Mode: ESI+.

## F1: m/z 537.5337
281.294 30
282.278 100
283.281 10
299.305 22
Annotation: Assigned ions: 282.278 C18H36NO+, 281.294 C18H37N2+. [M+H]+ of C34H68N2O2; a weak lead is N-[2-(hexadecanoylamino)ethyl]hexadecanamide, CCCCCCCCCCCCCCCC(=O)NCCNC(=O)CCCCCCCCCCCCCCC or something close to it. Class: Fatty Acyls. Confidence 0.68. RT 11.2 min.
Possible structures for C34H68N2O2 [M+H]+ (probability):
68% N-[2-(hexadecanoylamino)ethyl]hexadecanamide, CCCCCCCCCCCCCCCC(=O)NCCNC(=O)CCCCCCCCCCCCCCC
32% not listed

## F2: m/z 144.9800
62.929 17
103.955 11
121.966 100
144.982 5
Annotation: Reads as inorganic or metal-containing ion. A better scan would help confirm this. Confidence 0.70. RT 11.1 min.

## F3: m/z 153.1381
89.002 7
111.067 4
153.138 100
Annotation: Tentative composition C9H17N2+. A better scan would help confirm this. RT 11.0 min.

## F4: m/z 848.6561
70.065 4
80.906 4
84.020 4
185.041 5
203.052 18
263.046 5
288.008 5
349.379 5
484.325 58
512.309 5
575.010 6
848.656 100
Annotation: Fragments: 203.052 C6H12NaO6+, 185.041 C6H10NaO5+, 70.065 C4H8N+. Tentatively the lipid HexCer 42:2;O3 (C48H91NO9, [M+Na]+). Confidence 0.66. RT 11.2 min.

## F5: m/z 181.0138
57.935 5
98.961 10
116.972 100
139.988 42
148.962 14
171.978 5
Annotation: Reads as inorganic or metal-containing ion. Confidence 0.80. RT 11.2 min.

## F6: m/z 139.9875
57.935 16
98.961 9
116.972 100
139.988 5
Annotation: Reads as inorganic or metal-containing ion. Confidence 0.80. RT 10.9 min.

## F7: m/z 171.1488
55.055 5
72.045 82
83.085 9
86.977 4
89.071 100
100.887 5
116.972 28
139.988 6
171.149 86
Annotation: Main product ions: 89.071 C3H9N2O+, 72.045 C3H6NO+. Tentatively 3-Cyclohexyl-1,1-dimethylurea, CN(C)C(=O)NC1CCCCC1 (C9H18N2O, [M+H]+). Confidence 0.57. RT 11.0 min.
Possible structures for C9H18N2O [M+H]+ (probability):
57% 3-Cyclohexyl-1,1-dimethylurea, CN(C)C(=O)NC1CCCCC1
43% not listed

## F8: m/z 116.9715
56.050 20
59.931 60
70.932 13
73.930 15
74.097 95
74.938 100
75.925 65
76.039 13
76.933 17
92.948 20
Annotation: Reads as inorganic or metal-containing ion. Confidence 0.80. RT 11.6 min.

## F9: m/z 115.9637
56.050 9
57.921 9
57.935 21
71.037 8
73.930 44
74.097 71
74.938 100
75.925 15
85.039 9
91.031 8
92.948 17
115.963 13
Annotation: Reads as inorganic or metal-containing ion. Confidence 0.80. RT 11.1 min.

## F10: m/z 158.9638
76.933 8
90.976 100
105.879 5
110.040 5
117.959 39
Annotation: Reads as inorganic or metal-containing ion. Confidence 0.80. RT 11.0 min.

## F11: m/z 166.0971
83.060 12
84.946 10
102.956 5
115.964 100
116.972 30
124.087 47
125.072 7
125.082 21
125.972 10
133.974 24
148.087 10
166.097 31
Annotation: Neutral losses: C2H2O to 124.087. Ion formula C8H12N3O+; adduct and structure open. A better scan would help confirm this. Much of the strong signal is not assigned to this ion. RT 11.6 min.

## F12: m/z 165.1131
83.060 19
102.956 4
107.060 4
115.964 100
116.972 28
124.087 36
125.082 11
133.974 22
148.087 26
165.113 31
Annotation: Neutral losses: NH3 to 148.087. Tentative composition C8H13N4+. A better scan would help confirm this. Much of the strong signal is not assigned to this ion. RT 11.5 min.

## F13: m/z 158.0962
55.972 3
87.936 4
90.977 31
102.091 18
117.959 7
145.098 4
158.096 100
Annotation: Reads as inorganic or metal-containing ion. A better scan would help confirm this. Confidence 0.78. RT 11.0 min.

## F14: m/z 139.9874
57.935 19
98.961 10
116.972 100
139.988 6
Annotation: Reads as inorganic or metal-containing ion. Confidence 0.80. RT 11.4 min.

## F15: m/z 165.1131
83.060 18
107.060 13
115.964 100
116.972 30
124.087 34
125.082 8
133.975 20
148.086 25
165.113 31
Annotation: Neutral losses: NH3 to 148.086. Fragment formulas: 148.086 C8H10N3+, 125.082 C5H9N4+, 124.087 C6H10N3+, 107.060 C6H7N2+, 83.060 C4H7N2+. Tentative composition C8H13N4+. Much of the strong signal is not assigned to this ion. RT 10.9 min.

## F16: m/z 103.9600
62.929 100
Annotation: Reads as inorganic or metal-containing ion. Confidence 0.65. RT 11.5 min.

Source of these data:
Species: Mus musculus
MS platform: Q Exactive
Preparation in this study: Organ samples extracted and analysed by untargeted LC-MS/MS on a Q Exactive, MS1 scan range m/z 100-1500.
Sample: sex: female; material: brain
Dataset: ABX 3D Mouse Plates 22-28
